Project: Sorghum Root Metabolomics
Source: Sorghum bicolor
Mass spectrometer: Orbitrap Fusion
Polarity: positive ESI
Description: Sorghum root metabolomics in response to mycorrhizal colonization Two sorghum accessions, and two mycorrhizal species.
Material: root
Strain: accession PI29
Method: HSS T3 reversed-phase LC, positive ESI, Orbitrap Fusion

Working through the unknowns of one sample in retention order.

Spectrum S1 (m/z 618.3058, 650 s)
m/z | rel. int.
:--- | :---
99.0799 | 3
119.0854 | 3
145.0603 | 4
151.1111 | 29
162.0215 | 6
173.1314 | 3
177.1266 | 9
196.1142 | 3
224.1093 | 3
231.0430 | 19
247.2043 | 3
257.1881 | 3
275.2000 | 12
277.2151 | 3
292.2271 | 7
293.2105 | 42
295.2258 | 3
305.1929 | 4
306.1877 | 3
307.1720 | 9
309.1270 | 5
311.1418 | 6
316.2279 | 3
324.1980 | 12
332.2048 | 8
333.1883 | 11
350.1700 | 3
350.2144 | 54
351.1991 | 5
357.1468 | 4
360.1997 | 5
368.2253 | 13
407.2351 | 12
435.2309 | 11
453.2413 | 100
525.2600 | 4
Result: C28H48N3O10S+; most likely C28H47N3O10S as [M+H]+. No structure assigned.
Assigned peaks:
  145.0603: C5H9N2O3+
  151.1111: C10H15O+
  162.0215: C5H8NO3S+
  177.1266: C12H17O+
  275.2000: C18H27O2+
  292.2271: C18H30NO2+
  293.2105: C18H29O3+
  305.1929: C19H29OS+
  307.1720: C18H27O2S+
  309.1270: C23H17O+
  324.1980: C18H30NO2S+
  350.2144: C20H32NO2S+
  357.1468: C16H25N2O5S+
  360.1997: C17H30NO7+
  368.2253: C20H34NO3S+
  407.2351: C22H35N2O3S+
  435.2309: C23H35N2O4S+
  453.2413: C23H37N2O5S+
  525.2600: C26H41N2O7S+ (loss of C2H7NO3)

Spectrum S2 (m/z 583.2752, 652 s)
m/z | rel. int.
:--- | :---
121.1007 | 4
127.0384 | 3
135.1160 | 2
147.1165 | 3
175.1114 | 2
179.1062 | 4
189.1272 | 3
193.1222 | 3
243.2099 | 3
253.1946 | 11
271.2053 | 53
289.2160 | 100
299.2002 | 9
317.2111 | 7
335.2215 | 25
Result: C29H43O12+; most likely C29H42O12 as [M+H]+. No structure assigned.
Assigned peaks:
  253.1946: C19H25+
  271.2053: C19H27O+
  289.2160: C19H29O2+
  299.2002: C20H27O2+
  317.2111: C20H29O3+
  335.2215: C20H31O4+

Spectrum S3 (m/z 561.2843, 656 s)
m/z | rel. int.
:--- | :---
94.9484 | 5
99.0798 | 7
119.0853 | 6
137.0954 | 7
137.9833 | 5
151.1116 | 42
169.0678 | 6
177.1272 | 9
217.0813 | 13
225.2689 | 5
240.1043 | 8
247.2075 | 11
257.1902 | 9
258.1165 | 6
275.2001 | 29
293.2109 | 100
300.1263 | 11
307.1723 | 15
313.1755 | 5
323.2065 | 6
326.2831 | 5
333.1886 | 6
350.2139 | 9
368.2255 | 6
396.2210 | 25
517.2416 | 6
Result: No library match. Formula: undetermined. Small ions: 151.1116 C10H15O+, 137.0954 C9H13O+, 119.0853 C9H11+, 99.0798 C6H11O+.

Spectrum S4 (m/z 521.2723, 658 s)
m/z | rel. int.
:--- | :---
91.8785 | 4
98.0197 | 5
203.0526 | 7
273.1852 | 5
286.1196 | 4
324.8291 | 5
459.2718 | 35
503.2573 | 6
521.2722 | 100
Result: Composition C26H42NaO9+; not identified further. This scan alone may not settle the call.
Assigned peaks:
  203.0526: C6H12NaO6+
  286.1196: C17H18O4+•
  459.2718: C25H40NaO6+ (loss of CH2O3)
  521.2722: C26H42NaO9+ precursor

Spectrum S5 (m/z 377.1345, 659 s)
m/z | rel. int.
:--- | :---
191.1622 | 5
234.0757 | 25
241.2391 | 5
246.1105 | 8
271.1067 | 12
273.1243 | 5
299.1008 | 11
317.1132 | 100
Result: Best ion formula, uncertain: C18H21N2O7+.
Assigned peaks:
  234.0757: C12H12NO4+
  271.1067: C15H15N2O3+
  299.1008: C16H15N2O4+ (loss of C2H6O3)
  317.1132: C16H17N2O5+ (loss of C2H4O2)

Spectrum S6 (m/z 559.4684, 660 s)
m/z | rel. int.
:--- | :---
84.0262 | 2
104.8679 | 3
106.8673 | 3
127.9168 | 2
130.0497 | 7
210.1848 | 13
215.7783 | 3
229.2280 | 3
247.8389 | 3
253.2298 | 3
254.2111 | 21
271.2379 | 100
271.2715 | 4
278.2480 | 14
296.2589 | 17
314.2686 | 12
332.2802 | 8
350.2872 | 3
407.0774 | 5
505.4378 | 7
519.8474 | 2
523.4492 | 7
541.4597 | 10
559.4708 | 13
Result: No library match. Ranked ion formulas (unconfirmed): C31H63N2O6+ 0.80. The first would be C31H62N2O6 as [M+H]+. If C31H63N2O6+: peaks explained: 314.2686 C18H36NO3+, 278.2480 C18H32NO+, 271.2379 C15H31N2O2+, 254.2111 C15H28NO2+, 210.1848 C13H24NO+, 130.0497 C5H8NO3+.

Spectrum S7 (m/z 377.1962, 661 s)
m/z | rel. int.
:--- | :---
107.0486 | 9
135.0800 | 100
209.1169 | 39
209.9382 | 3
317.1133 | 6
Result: [M+H]+ of C21H28O6, probably Bisphenol A bis(2,3-dihydroxypropyl) ether, CC(C)(c1ccc(OCC(O)CO)cc1)c1ccc(OCC(O)CO)cc1.
Assigned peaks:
  107.0486: C7H7O+
  135.0800: C9H11O+
  209.1169: C12H17O3+ from *C(C)(C)c1ccc(OCC(O)CO)cc1
Ranked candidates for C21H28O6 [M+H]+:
  Bisphenol A bis(2,3-dihydroxypropyl) ether, CC(C)(c1ccc(OCC(O)CO)cc1)c1ccc(OCC(O)CO)cc1 (0.85)
  other (0.15)

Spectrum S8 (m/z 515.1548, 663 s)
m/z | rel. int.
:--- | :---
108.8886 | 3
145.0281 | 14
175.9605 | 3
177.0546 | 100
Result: Best ion formula, uncertain: C26H27O11+.
Assigned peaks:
  145.0281: C9H5O2+
  177.0546: C10H9O3+

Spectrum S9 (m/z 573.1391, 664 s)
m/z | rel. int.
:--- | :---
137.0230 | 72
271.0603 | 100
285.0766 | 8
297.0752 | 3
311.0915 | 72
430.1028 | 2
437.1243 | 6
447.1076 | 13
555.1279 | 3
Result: Best ion formula, uncertain: C31H25O11+.
Assigned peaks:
  137.0230: C7H5O3+
  271.0603: C15H11O5+

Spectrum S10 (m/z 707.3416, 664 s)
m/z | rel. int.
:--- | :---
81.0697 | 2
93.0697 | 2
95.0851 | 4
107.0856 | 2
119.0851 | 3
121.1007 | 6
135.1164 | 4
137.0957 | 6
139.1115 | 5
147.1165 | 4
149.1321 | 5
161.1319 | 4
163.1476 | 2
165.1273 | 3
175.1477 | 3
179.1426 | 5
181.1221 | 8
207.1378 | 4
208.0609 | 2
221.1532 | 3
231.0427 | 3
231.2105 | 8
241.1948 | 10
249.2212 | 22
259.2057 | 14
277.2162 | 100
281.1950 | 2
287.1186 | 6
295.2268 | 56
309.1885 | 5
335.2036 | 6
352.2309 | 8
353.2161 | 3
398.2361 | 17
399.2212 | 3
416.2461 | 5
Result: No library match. Formula: undetermined. Small ions: 149.1321 C11H17+, 137.0957 C9H13O+, 121.1007 C9H13+.

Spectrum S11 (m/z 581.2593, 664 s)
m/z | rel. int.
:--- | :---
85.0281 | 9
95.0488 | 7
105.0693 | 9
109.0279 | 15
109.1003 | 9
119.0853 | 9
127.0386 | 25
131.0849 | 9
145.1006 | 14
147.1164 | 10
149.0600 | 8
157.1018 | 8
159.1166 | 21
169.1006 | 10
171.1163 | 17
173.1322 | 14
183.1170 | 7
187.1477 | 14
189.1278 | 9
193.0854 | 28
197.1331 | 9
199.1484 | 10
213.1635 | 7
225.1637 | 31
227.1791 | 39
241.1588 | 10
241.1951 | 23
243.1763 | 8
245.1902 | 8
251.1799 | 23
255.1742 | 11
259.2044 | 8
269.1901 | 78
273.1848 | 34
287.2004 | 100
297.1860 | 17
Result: C29H41O12+; most likely C29H40O12 as [M+H]+. No structure assigned.
Assigned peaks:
  85.0281: C4H5O2+
  95.0488: C6H7O+
  105.0693: C8H9+
  109.0279: C6H5O2+
  109.1003: C8H13+
  119.0853: C9H11+
  127.0386: C6H7O3+
  131.0849: C10H11+
  145.1006: C11H13+
  147.1164: C11H15+
  149.0600: C9H9O2+
  159.1166: C12H15+
  169.1006: C13H13+
  171.1163: C13H15+
  173.1322: C13H17+
  183.1170: C14H15+
  187.1477: C14H19+
  189.1278: C13H17O+
  193.0854: C11H13O3+
  199.1484: C15H19+
  213.1635: C16H21+
  225.1637: C17H21+
  227.1791: C17H23+
  241.1588: C17H21O+
  241.1951: C18H25+
  245.1902: C17H25O+
  255.1742: C18H23O+
  259.2044: C18H27O+
  269.1901: C19H25O+
  273.1848: C18H25O2+
  287.2004: C19H27O2+

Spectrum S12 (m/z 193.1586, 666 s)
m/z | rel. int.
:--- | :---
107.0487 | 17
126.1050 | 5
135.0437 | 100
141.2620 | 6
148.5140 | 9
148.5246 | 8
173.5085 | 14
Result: Best ion formula, uncertain: C13H21O+. Some main peaks are unassigned, so the spectrum may be mixed.

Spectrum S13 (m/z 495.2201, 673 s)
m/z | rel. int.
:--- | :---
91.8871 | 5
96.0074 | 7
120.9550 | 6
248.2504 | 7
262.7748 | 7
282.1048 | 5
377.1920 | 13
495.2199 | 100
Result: Composition C23H36NaO10+; not identified further. This scan alone may not settle the call.

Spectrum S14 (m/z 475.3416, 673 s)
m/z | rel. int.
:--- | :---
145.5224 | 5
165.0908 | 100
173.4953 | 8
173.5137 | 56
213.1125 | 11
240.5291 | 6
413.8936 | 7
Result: Best ion formula, uncertain: C29H47O5+.
Assigned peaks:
  165.0908: C10H13O2+
  213.1125: C11H17O4+

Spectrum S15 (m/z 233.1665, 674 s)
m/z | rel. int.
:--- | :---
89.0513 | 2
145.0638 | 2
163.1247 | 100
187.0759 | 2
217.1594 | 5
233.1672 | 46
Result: Best ion formula, uncertain: C12H26O2P+. This scan alone may not settle the call.

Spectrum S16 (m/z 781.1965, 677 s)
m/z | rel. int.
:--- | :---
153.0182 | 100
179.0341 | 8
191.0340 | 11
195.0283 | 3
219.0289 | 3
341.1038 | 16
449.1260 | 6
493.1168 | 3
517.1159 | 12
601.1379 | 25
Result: Best ion formula, uncertain: C38H37O18+.
Assigned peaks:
  153.0182: C7H5O4+
  179.0341: C9H7O4+
  191.0340: C10H7O4+
  517.1159: C21H25O15+
  601.1379: C25H29O17+
